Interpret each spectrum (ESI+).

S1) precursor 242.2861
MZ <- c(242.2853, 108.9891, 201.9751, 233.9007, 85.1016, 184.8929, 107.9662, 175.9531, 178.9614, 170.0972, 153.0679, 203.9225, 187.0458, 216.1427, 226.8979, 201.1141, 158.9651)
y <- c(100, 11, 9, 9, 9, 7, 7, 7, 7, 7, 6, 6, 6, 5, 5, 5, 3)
Best ion formula, uncertain: C16H36N+. This scan alone may not settle the call. tR 801 s.

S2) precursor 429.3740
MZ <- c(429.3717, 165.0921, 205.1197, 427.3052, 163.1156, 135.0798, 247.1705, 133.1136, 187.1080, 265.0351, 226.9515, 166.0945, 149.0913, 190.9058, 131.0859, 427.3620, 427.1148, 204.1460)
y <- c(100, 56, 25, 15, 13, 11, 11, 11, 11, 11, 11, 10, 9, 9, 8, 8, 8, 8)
Best ion formula, uncertain: C29H49O2+. tR 803 s.

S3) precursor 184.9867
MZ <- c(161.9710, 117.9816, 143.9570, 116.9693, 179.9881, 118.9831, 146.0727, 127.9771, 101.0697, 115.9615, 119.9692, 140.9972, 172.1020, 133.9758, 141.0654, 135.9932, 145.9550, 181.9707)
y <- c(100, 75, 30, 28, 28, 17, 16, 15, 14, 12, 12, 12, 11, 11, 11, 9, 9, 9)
Reads as inorganic or metal-containing ion. This scan alone may not settle the call. Estimated probability 0.78. tR 804 s.

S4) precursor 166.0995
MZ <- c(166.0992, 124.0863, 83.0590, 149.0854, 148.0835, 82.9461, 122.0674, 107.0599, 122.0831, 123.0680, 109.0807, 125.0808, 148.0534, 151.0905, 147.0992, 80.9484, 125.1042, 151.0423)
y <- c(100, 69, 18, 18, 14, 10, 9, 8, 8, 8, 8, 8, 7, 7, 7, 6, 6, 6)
Best ion formula, uncertain: C8H12N3O+. This scan alone may not settle the call. tR 805 s.

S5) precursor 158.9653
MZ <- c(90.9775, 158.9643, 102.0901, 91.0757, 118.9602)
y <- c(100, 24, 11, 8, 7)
Likely salt cluster ion: C2H2O4Na3+. This scan alone may not settle the call. Estimated probability 0.86. tR 807 s.

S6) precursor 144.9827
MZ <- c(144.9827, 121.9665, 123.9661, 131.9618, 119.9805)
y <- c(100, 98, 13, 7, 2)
Reads as inorganic or metal-containing ion. Estimated probability 0.80. tR 808 s.

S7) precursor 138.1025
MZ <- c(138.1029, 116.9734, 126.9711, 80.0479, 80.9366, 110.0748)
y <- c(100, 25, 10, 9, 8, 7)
Best ion formula, uncertain: C7H12N3+. tR 810 s.

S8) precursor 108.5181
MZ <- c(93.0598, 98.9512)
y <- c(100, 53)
Reads as inorganic or metal-containing ion. This scan alone may not settle the call. Estimated probability 0.73. tR 818 s.

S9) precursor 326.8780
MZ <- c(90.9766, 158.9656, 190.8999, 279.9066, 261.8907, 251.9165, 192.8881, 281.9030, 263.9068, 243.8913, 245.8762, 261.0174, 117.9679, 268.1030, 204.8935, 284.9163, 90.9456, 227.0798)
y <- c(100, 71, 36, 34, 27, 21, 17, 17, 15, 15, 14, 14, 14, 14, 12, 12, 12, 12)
Reads as inorganic or metal-containing ion. This scan alone may not settle the call. Estimated probability 0.63. tR 823 s.

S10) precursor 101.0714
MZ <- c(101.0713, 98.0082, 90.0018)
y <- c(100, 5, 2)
Ion C4H9N2O+, likely [M+H]+ of C4H8N2O; structure open. tR 826 s.

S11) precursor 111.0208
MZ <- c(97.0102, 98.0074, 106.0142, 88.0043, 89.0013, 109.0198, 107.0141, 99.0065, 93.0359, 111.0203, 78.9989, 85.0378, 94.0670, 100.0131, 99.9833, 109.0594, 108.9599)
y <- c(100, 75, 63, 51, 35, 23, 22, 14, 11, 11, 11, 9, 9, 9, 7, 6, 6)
Best ion formula, uncertain: C2H8O3P+. This scan alone may not settle the call. tR 828 s.

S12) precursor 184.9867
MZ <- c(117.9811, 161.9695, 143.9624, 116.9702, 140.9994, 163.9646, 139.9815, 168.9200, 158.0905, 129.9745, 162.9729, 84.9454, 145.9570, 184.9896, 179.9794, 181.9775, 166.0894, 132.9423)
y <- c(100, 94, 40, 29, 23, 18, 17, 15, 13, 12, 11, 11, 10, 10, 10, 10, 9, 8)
Reads as inorganic or metal-containing ion. Estimated probability 0.80. tR 834 s.

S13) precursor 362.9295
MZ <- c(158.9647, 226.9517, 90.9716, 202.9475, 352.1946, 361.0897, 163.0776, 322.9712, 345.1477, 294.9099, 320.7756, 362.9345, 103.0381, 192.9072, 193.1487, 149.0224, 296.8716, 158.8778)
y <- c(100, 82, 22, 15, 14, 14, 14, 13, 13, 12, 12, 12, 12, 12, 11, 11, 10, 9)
Reads as inorganic or metal-containing ion. This scan alone may not settle the call. Estimated probability 0.74. tR 835 s.

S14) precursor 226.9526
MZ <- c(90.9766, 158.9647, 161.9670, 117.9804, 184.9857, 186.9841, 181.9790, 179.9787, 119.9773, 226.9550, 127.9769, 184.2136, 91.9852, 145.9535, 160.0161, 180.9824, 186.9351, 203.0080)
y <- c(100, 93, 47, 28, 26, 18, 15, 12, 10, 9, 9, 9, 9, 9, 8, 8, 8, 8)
Reads as inorganic or metal-containing ion. Estimated probability 0.80. tR 838 s.

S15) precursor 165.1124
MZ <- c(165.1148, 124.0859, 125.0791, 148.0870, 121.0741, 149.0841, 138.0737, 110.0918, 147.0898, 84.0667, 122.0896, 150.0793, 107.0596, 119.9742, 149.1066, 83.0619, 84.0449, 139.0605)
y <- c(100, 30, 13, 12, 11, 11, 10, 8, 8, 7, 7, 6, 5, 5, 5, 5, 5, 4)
Best ion formula, uncertain: C8H13N4+. This scan alone may not settle the call. tR 839 s.

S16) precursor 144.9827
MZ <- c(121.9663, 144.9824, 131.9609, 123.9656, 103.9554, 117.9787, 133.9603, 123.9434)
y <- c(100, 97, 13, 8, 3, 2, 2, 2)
Reads as inorganic or metal-containing ion. Estimated probability 0.80. tR 841 s.

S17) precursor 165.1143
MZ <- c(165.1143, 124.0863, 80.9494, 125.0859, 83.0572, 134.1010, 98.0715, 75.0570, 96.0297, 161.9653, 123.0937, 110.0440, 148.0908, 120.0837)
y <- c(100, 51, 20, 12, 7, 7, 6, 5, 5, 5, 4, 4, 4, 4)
Best ion formula, uncertain: C8H13N4+. This scan alone may not settle the call. Estimated probability 0.74. tR 843 s.
Peak assignments: 165.1143: precursor; 124.0863: C6H10N3+ loss of C2H3N; 123.0937: C7H11N2+ loss of CH2N2; 98.0715: C4H8N3+ loss of C4H5N

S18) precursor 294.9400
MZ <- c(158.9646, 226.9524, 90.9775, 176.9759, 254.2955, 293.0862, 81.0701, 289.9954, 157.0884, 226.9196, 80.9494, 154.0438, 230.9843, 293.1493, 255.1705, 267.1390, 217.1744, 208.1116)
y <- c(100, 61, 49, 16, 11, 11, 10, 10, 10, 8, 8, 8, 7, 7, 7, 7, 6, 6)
Likely salt cluster ion: C4O4F6Na3+. Estimated probability 0.97. tR 847 s.

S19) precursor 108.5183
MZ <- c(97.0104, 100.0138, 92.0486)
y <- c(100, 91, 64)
Reads as inorganic or metal-containing ion. This scan alone may not settle the call. Estimated probability 0.58. tR 848 s.

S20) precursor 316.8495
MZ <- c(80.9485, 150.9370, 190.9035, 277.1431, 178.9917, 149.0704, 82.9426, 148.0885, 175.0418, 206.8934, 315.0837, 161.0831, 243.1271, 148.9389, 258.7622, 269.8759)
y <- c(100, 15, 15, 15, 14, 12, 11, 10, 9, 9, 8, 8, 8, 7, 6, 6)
Reads as inorganic or metal-containing ion. This scan alone may not settle the call. Estimated probability 0.69. tR 849 s.

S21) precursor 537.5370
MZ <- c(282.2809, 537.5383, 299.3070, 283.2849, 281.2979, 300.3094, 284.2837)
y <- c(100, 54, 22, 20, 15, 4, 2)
[M+H]+ of C34H68N2O2; a weak lead is N-[2-(hexadecanoylamino)ethyl]hexadecanamide, CCCCCCCCCCCCCCCC(=O)NCCNC(=O)CCCCCCCCCCCCCCC or something close to it. Likely class: Fatty Acyls. Estimated probability 0.68. tR 854 s.
Peak assignments: 537.5383: precursor; 299.3070: C18H39N2O+; 282.2809: C18H36NO+; 281.2979: C18H37N2+
Structure candidates for C34H68N2O2 [M+H]+, most likely first: N-[2-(hexadecanoylamino)ethyl]hexadecanamide, CCCCCCCCCCCCCCCC(=O)NCCNC(=O)CCCCCCCCCCCCCCC (68%); not listed (32%)

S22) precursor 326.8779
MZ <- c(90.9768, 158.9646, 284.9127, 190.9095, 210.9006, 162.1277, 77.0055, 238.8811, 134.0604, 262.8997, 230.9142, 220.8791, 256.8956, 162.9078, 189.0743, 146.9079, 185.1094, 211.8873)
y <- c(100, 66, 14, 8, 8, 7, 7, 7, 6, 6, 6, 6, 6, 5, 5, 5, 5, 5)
Likely salt cluster ion: C2H4O4Cl2F3Na3K+. This scan alone may not settle the call. Estimated probability 0.91. tR 856 s.

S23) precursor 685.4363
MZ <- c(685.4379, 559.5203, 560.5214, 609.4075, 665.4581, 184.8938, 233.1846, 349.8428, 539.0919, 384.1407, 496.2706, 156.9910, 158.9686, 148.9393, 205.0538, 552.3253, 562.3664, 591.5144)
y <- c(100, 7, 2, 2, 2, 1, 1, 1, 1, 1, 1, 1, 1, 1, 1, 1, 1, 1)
Best ion formula, uncertain: C42H63NaO4P+. This ion alone may not settle the call. tR 856 s.

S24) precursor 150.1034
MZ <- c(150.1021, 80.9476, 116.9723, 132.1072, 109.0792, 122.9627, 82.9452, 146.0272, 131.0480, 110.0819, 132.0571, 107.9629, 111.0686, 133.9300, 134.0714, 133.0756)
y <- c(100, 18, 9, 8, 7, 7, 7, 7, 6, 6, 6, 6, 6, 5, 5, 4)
Best ion formula, uncertain: C8H12N3+. This scan alone may not settle the call. tR 858 s.

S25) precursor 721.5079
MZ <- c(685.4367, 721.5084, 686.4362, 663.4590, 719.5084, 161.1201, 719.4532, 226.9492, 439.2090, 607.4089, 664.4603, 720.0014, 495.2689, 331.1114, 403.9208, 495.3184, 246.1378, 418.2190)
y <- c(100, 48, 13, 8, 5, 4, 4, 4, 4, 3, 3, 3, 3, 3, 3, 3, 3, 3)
Best ion formula, uncertain: C44H70N2O4P+. This ion alone may not settle the call. Some main peaks are unassigned, so the spectrum may be mixed. tR 859 s.

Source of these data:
Organism or sample type: Citrus sinensis
MS platform: maXis 4G
Preparation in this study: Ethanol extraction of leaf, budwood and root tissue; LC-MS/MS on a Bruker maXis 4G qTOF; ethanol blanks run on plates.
Sample: strain: Hamlin scion; genotype: rootstock Swingle; disease rating: 1; extract: ethanol; setting: orchard grove; material: Budwood; health: Survivor
Data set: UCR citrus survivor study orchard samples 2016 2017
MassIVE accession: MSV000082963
